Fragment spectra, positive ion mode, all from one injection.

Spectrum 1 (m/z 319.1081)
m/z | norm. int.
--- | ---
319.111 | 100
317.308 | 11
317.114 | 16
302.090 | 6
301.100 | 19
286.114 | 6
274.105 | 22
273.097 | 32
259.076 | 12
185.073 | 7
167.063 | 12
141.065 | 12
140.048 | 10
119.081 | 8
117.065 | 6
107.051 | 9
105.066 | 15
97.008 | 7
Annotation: Tentative formulas, best first: C16H16FN2O4+, score 0.74. Top candidate: [M+H]+ of C16H15FN2O4. Assuming C16H16FN2O4+: fragments: 301.100 C16H14FN2O3+, 274.105 C15H16NO4+, 259.076 C15H12FO3+, 185.073 C13H10F+, 167.063 C8H8FN2O+, 140.048 C10H6N+, 119.081 C4H11N2O2+, 117.065 C4H9N2O2+, 107.051 C4H8FO2+, 105.066 C3H9N2O2+, 97.008 C5H2FO+. RT 1101 s.

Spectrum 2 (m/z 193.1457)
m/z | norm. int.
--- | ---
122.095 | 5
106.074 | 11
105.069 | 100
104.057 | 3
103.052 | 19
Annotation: Tentative formulas, best first: C10H17N4+, score 0.51. Assuming C10H17N4+: main product ions: 122.095 C8H12N+, 105.069 C8H9+, 103.052 C8H7+. RT 1101 s.

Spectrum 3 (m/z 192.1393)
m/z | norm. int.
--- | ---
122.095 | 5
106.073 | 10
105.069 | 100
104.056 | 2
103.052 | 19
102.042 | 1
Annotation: Tentative formulas, best first: C12H18NO+, score 0.76. Top candidate: [M+H]+ of C12H17NO. Assuming C12H18NO+: fragments: 122.095 C8H12N+, 105.069 C8H9+, 103.052 C8H7+. RT 1103 s.

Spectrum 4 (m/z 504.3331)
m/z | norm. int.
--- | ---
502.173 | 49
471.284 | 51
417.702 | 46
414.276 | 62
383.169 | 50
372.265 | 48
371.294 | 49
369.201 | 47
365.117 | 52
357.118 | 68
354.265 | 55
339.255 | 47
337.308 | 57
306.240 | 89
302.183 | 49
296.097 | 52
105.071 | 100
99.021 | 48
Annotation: Composition C29H46NO6+; not identified further. This ion alone may not settle the call. Much of the strong signal is not assigned to this ion. RT 1110 s.

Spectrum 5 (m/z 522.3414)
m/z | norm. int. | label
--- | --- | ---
520.168 | 32 | 
504.324 | 12 | C29H46NO6+ (loss of H2O)
488.324 | 11 | 
487.314 | 36 | 
486.320 | 100 | C29H44NO5+ (loss of 2 H2O)
414.289 | 15 | 
386.130 | 7 | 
373.252 | 8 | C27H33O+ (loss of C2H15NO6)
355.253 | 15 | 
339.269 | 19 | C24H35O+ (loss of C5H13NO6)
322.257 | 8 | C16H36NO5+
321.254 | 7 | 
289.093 | 10 | 
288.084 | 29 | 
273.298 | 9 | 
272.301 | 7 | 
270.064 | 11 | 
105.070 | 10 | C8H9+
Annotation: Likely formula C29H47NO7 ([M+H]+, ion C29H48NO7+). Class: Steroids and steroid derivatives. This scan alone may not settle the call. Estimated probability 0.84. RT 1113 s.

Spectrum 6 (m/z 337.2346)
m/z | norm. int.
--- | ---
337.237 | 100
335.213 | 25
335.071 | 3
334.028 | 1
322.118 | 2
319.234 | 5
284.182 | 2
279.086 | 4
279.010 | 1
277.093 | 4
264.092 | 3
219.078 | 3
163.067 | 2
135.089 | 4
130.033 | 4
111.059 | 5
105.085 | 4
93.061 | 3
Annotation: Best ion formula, uncertain: C20H33O4+. This scan alone may not settle the call. RT 1125 s.

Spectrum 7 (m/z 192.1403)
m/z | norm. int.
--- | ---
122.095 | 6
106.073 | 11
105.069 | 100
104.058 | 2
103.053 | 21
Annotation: Tentative formulas, best first: C12H18NO+, score 0.36. RT 1131 s.

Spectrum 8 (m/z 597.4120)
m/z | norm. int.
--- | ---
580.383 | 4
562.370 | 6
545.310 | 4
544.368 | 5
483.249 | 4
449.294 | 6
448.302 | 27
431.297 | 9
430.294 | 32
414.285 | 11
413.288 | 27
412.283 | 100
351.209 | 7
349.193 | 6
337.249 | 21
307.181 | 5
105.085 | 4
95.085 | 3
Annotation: Tentative formulas, best first: C32H57N2O8+, score 0.27. RT 1133 s.

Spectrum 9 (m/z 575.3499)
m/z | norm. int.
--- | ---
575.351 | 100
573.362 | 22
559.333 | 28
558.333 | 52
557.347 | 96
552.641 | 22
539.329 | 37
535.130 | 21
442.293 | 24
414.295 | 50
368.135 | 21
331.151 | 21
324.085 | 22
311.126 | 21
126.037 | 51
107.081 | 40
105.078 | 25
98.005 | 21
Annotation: Neutral losses: 2 H2O to 539.329. RT 1162 s.

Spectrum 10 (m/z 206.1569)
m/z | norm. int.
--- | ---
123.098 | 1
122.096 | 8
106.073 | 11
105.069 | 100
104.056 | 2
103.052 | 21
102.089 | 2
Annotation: Tentative formulas, best first: C10H24NOS+, score 0.34. RT 1167 s.

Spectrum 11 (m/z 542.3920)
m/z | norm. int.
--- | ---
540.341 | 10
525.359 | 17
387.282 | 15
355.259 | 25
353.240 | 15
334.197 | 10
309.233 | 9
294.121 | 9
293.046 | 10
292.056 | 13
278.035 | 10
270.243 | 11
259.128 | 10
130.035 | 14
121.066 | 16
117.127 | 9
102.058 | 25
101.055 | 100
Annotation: Neutral losses: NH3 to 525.359. Fragments with one fitting formula: 117.127 C7H17O+. RT 1180 s.

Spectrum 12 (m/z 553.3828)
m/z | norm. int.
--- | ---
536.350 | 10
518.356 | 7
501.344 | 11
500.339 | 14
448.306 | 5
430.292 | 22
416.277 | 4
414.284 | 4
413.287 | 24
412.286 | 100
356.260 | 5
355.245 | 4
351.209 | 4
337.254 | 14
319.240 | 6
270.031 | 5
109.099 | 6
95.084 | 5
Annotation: Best ion formula, uncertain: C30H53N2O7+. RT 1184 s.

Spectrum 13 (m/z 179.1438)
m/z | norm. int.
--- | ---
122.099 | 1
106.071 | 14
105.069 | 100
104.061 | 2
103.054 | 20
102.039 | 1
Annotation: Tentative formulas, best first: C12H19O+, score 0.23. RT 1214 s.

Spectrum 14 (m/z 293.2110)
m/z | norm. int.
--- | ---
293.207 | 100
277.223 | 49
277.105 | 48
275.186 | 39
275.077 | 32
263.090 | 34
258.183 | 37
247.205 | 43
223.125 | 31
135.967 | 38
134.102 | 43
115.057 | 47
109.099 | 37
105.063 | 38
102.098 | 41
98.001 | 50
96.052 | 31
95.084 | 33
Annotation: Best ion formula, uncertain: C18H29O3+. This ion alone may not settle the call. Much of the strong signal is not assigned to this ion. RT 1220 s.

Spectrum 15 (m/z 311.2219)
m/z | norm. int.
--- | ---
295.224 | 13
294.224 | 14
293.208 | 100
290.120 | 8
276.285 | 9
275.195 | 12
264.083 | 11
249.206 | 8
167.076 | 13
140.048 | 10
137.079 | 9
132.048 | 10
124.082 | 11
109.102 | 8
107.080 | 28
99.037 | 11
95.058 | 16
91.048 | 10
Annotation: Likely formula C18H30O4 ([M+H]+, ion C18H31O4+). RT 1220 s.

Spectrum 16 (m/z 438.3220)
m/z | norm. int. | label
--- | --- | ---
438.321 | 10 | C25H44NO5+ (precursor)
436.233 | 3 | 
387.278 | 4 | 
386.276 | 18 | 
385.272 | 100 | C25H37O3+ (loss of 2 H2O + NH3)
369.277 | 11 | 
368.286 | 4 | 
367.262 | 12 | C25H35O2+ (loss of H9NO3)
353.242 | 16 | C24H33O2+ (loss of CH11NO3)
337.309 | 3 | 
337.241 | 3 | 
335.232 | 11 | C24H31O+ (loss of CH13NO4)
328.245 | 3 | 
296.228 | 3 | 
277.199 | 3 | 
275.206 | 3 | 
133.100 | 3 | 
105.070 | 6 | C8H9+
Annotation: Tentatively COC(=O)CCC(C)C1CCC2C3C(O)CC4CC(=O)CCC4(C)C3CC(O)C12C (C25H40O5, [M+NH4]+). Class: Steroids and steroid derivatives. Estimated probability 0.51. RT 1238 s.
Chance of each structure for C25H40O5 [M+NH4]+: COC(=O)CCC(C)C1CCC2C3C(O)CC4CC(=O)CCC4(C)C3CC(O)C12C 51%; none of these 49%

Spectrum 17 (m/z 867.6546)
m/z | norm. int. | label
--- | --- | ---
478.302 | 23 | 
438.307 | 13 | C21H44NO8+
437.341 | 23 | 
436.328 | 25 | 
435.329 | 34 | 
434.328 | 37 | 
418.325 | 21 | 
417.319 | 100 | C23H45O6+
416.316 | 88 | C26H42NO3+
342.295 | 21 | C20H40NO3+
341.281 | 25 | 
337.225 | 9 | C22H29N2O+
326.139 | 10 | C19H20NO4+
324.308 | 14 | 
323.263 | 20 | 
316.898 | 9 | 
154.097 | 8 | 
149.142 | 10 | 
Annotation: Best ion formula, uncertain: C52H87N2O8+. This ion alone may not settle the call. Estimated probability 0.53. RT 1241 s.

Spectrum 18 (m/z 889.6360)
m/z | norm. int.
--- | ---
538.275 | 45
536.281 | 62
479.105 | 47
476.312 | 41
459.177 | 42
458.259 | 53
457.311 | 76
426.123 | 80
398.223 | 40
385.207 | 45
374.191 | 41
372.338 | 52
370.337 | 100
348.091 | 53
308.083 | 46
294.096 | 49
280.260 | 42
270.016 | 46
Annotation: Best ion formula, uncertain: C52H86N2NaO8+. This ion alone may not settle the call. Estimated probability 0.83. RT 1244 s.

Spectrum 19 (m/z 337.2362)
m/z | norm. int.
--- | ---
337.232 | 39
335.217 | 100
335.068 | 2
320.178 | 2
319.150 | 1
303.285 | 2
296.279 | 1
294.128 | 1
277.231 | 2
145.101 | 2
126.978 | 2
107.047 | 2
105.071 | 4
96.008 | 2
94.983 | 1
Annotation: Tentative formulas, best first: C20H33O4+, score 0.59. Top candidate: [M+H]+ of C20H32O4. RT 1280 s.

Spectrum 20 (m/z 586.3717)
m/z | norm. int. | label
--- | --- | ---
586.369 | 100 | C32H53NNaO7+ (precursor)
568.370 | 7 | 
437.735 | 4 | 
388.288 | 4 | 
366.273 | 5 | C23H37NNaO+
356.263 | 4 | 
342.310 | 4 | 
338.248 | 8 | 
338.102 | 7 | 
337.239 | 11 | C20H33O4+
336.220 | 9 | 
326.257 | 5 | 
276.100 | 4 | 
272.975 | 4 | 
272.045 | 4 | 
271.012 | 5 | 
270.031 | 22 | 
149.132 | 5 | C11H17+
Annotation: Best ion formula, uncertain: C32H53NNaO7+. This ion alone may not settle the call. Estimated probability 0.78. RT 1281 s.

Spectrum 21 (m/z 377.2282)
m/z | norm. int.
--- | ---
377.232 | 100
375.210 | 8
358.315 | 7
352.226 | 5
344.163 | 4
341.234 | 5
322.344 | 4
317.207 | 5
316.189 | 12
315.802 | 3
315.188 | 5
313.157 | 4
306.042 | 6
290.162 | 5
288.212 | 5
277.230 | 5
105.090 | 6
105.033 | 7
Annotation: Neutral losses: C2H4O2 to 317.207. Fragments with one fitting formula: 105.090 C5H13O2+. RT 1286 s.

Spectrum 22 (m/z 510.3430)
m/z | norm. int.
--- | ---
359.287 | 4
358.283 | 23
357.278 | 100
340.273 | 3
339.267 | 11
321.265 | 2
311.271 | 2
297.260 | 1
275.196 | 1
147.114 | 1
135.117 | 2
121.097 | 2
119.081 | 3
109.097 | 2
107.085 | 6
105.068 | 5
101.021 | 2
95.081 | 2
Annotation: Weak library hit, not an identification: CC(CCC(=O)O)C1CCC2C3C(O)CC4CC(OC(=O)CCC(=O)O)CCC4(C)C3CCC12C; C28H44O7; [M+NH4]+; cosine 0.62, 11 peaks. RT 1293 s.

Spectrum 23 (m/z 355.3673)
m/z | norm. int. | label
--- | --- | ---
355.365 | 33 | C22H47N2O+ (precursor)
342.896 | 1 | 
339.343 | 1 | 
338.335 | 2 | 
336.215 | 3 | 
325.330 | 9 | 
324.324 | 37 | C21H42NO+ (loss of CH5N)
324.141 | 1 | 
319.236 | 1 | 
308.166 | 1 | 
296.171 | 1 | 
270.029 | 1 | 
122.095 | 6 | C8H12N+
112.014 | 1 | 
107.083 | 1 | 
106.073 | 14 | 
105.069 | 100 | C8H9+
103.052 | 9 | 
Annotation: Likely formula C22H46N2O ([M+H]+, ion C22H47N2O+). This scan alone may not settle the call. Estimated probability 0.92. RT 1301 s.

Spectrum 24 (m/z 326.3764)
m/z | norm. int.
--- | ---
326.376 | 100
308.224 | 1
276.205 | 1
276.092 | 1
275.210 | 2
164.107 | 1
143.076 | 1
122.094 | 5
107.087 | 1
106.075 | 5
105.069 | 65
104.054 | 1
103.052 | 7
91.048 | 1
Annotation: Tentative formulas, best first: C22H48N+, score 0.15. RT 1306 s.

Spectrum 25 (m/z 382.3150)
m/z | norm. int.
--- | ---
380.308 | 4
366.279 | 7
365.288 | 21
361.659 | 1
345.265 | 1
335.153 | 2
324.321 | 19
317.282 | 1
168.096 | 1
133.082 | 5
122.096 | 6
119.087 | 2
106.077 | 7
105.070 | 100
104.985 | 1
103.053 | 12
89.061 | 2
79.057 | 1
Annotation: Tentative formulas, best first: C23H44NOS+, score 0.27. Neutral losses: NH3 to 365.288. RT 1308 s.

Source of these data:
Source: Bacteria (unidentified marine isolate)
MS platform: micrOTOF-Q II
Sample: method: C18 reverse phase, ESI positive, micrOTOF-Q II; medium: A1 liquid medium; extract: ethyl acetate; insecticidal activity class: C; material: bacterial culture extract
Title: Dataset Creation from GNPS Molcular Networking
